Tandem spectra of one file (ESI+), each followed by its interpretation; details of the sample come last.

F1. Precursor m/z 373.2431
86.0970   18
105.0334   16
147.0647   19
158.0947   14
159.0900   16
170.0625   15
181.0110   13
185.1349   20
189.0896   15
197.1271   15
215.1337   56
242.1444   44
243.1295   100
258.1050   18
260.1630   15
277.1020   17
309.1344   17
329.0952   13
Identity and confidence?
Ion formula probably C17H33N4O5+. This spectrum alone may not be enough to confirm it. Elutes at 2.7 min.

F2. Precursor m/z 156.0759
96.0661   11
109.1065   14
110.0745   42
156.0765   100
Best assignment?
Ion formula probably C6H10N3O2+. Elutes at 4.6 min.

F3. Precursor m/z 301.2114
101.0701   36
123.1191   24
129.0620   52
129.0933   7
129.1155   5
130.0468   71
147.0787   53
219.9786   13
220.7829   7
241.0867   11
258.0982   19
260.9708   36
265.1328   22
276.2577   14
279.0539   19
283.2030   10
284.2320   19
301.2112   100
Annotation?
Ion formula probably C15H29N2O4+. Much of the strong signal is not assigned to this ion. Elutes at 4.3 min.

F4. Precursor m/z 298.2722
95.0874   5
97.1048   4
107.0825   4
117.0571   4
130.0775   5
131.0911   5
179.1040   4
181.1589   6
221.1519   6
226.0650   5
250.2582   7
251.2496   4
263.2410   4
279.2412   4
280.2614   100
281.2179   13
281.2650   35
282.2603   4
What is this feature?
Ion formula C18H36NO2+; adduct and structure open. This scan alone may not settle the call. Elutes at 5.3 min.
Assigned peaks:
181.1589 C12H21O+
280.2614 C18H34NO+ (loss of H2O)
Candidates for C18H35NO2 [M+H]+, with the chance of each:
Cassine, CC(=O)CCCCCCCCCCC1CCC(O)C(C)N1 (0.12)
other (0.88)

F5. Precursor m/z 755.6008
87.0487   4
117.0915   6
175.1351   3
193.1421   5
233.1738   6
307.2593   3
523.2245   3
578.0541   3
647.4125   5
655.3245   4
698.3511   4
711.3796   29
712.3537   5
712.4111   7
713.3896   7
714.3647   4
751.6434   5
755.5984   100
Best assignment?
Low-mass fragments fit 117.0915 C6H13O2+. Elutes at 9.4 min.

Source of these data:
Organism or sample type: Homo sapiens
Instrument: maXis
Preparation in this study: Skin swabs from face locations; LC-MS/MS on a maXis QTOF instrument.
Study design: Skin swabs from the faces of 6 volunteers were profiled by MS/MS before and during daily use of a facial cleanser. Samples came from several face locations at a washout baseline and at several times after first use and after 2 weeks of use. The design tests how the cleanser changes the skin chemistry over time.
This injection: material: facial skin swab; time: day 14, 88 hours after use; treatment: Colgate facial cleanser
Study: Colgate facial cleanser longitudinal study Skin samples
